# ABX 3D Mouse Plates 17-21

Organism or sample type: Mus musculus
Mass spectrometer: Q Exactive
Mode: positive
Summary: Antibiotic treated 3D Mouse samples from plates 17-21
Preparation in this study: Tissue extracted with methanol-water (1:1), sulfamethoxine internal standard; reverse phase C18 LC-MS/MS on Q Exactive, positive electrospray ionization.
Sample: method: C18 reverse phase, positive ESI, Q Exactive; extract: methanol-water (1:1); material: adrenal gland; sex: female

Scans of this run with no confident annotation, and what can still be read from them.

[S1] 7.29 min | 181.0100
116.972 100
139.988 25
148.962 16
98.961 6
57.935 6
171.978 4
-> Reads as inorganic or metal-containing ion.

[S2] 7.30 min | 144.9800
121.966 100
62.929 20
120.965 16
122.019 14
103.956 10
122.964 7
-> Reads as inorganic or metal-containing ion.

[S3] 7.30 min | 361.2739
361.275 100 C23H37O3+ (precursor)
129.055 55 C6H9O3+
105.070 52 C8H9+
269.226 43 C20H29+ loss of C3H8O3
119.086 37 C9H11+
93.070 33 C7H9+
91.054 30 C7H7+
95.086 30 C7H11+
81.070 29 C6H9+
117.070 26 C9H9+
121.101 26 C9H13+
79.054 24 C6H7+
133.102 23 C10H13+
189.164 23 C14H21+
-> Likely the lipid MG 20:4 (C23H38O4, [M+H-H2O]+).

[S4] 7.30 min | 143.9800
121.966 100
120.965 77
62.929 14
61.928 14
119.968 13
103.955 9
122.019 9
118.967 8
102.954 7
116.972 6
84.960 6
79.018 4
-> Reads as inorganic or metal-containing ion.

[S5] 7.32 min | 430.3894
311.294 100 C20H39O2+
430.386 19 C25H52NO4+ (precursor)
312.298 14
169.026 10
85.029 10 C4H5O2+
-> Ion formula probably C25H52NO4+.
Chance of each structure for C25H52NO4 [M]+: 45% bis(2-hydroxyethyl)-methyl-(2-octadecanoyloxyethyl)azanium, CCCCCCCCCCCCCCCCCC(=O)OCC[N+](C)(CCO)CCO | 55% none of these

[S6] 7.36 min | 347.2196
347.220 100 C19H32NaO4+ (precursor)
329.209 74 C19H30NaO3+ loss of H2O
330.214 8
209.115 7 C10H18NaO3+
-> C19H32NaO4+; most likely C19H32O4 as [M+Na]+. No structure assigned.

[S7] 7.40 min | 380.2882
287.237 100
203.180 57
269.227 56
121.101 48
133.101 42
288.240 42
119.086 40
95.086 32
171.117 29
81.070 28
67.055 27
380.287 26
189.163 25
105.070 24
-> A weak lead: MG 20:4, C23H38O4, [M+H]+. What was isolated is the M+1 isotope of that ion.

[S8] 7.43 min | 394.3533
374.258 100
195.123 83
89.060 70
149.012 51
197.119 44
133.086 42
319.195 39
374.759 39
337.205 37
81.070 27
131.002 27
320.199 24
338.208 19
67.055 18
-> The ion is C21H48NO5+. A better scan would help confirm this. Some main peaks are unassigned, so the spectrum may be mixed.

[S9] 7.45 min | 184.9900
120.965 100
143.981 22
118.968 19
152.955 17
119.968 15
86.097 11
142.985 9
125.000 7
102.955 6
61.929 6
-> Reads as inorganic or metal-containing ion.

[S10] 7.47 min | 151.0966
89.060 100 C4H9O2+ (*CCOCCO)
95.085 38
81.070 24
88.004 23
67.055 19 C5H7+ loss of CH8O4
109.101 11
97.010 6
133.101 5
107.086 4
-> Likely Triethylene glycol, OCCOCCOCCO (C6H14O4, [M+H]+). Class: Organooxygen compounds.
Chance of each structure for C6H14O4 [M+H]+: 79% Triethylene glycol, OCCOCCOCCO | 21% none of these

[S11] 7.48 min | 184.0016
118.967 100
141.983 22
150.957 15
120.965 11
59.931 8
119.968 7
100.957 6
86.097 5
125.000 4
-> Reads as inorganic or metal-containing ion.

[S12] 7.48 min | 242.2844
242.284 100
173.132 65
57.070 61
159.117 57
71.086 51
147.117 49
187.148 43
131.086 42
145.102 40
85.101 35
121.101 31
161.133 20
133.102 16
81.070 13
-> The ion is C16H36N+.

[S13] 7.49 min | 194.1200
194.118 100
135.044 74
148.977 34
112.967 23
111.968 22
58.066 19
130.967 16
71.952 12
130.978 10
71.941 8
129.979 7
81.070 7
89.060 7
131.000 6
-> C11H16NO2+; most likely C11H15NO2 as [M+H]+. No structure assigned.

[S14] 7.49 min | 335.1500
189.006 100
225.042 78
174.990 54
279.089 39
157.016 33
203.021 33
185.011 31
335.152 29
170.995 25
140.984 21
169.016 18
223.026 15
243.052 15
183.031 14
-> Probably not a sample metabolite as such: nickel adduct ion, NiC16H27N3O+.

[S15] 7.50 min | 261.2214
261.221 100 C18H29O+ (precursor)
243.211 61 C18H27+ loss of H2O
121.101 29 C9H13+
93.070 26 C7H9+
135.117 26 C10H15+
81.070 23 C6H9+
107.086 23 C8H11+
145.101 21 C11H13+
95.085 20 C7H11+
149.133 17 C11H17+
159.117 15 C12H15+
133.101 14 C10H13+
147.117 14 C11H15+
131.085 14 C10H11+
-> A weak lead: FA 18:3, C18H30O2, [M+H-H2O]+.

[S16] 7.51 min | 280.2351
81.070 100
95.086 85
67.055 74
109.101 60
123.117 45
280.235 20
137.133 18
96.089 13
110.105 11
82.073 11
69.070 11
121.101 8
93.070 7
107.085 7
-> The ion is C18H31O2+. Class: Fatty Acyls. What was isolated is the M+1 isotope of that ion.

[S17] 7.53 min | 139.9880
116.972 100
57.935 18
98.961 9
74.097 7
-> Reads as inorganic or metal-containing ion. A better scan would help confirm this.

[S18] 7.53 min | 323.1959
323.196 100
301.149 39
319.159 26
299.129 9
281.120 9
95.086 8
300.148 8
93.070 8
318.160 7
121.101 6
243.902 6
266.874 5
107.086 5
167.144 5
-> Small ions: 167.144 C11H19O+, 121.101 C9H13+, 95.086 C7H11+, 93.070 C7H9+. No formula scored well. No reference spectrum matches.

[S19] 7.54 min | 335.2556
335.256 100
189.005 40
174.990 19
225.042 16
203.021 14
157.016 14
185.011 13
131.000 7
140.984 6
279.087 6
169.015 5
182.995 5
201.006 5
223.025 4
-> The ion is C19H36NaO3+. Another ion of the same compound would help confirm this. Some main peaks are unassigned, so the spectrum may be mixed.

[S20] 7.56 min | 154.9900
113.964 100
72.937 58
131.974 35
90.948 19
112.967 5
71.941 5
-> Reads as inorganic or metal-containing ion.

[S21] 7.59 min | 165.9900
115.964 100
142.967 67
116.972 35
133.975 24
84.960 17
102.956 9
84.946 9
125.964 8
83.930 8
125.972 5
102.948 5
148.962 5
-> Reads as inorganic or metal-containing ion.

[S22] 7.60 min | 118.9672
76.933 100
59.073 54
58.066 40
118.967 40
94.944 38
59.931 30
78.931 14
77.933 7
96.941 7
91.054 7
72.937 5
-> Reads as inorganic or metal-containing ion.

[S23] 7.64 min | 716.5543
89.060 100 C4H9O2+
133.086 52 C6H13O3+
177.112 19 C8H17O4+
87.044 9 C4H7O2+
388.693 6
57.070 5 C4H9+
-> C36H78NO12+; most likely C36H74O12 as [M+NH4]+. No structure assigned.
Chance of each structure for C36H74O12 [M+NH4]+: 46% CCCCCCCCCCCCCCOCCOCCOCCOCCOCCOCCOCCOCCOCCOCCOCCO | 54% none of these

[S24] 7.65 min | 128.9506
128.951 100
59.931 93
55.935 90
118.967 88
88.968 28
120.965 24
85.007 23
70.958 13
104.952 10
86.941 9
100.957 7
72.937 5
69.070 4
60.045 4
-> Reads as inorganic or metal-containing ion.

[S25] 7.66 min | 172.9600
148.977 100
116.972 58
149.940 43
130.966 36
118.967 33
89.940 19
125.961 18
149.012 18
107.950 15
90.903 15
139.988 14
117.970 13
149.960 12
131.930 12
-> Reads as inorganic or metal-containing ion.

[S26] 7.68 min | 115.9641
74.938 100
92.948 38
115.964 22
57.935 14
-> Reads as inorganic or metal-containing ion.

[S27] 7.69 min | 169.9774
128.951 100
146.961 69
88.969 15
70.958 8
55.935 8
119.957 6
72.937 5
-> Reads as inorganic or metal-containing ion.

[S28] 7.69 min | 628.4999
89.060 100 C4H9O2+
133.086 66 C6H13O3+
177.112 15 C8H17O4+
415.253 11 C18H39O10+
-> Tentatively CCCCCCCCCCCCCCOCCOCCOCCOCCOCCOCCOCCOCCOCCO or a related isomer (C32H66O10, [M+NH4]+).
Chance of each structure for C32H66O10 [M+NH4]+: 66% CCCCCCCCCCCCCCOCCOCCOCCOCCOCCOCCOCCOCCOCCO | 34% none of these

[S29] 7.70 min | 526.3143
341.305 100 C21H41O3+
88.039 48 C3H6NO2+
155.010 32 C3H8O5P+
106.050 13 C3H8NO3+
57.070 12 C4H9+
71.086 9 C5H11+
60.045 8 C2H6NO+
192.126 8
400.873 7
454.182 7
62.071 7
167.939 7
85.101 6 C6H13+
109.101 6 C8H13+
-> A weak lead: LPS 18:0, C24H48NO9P, [M+H]+.
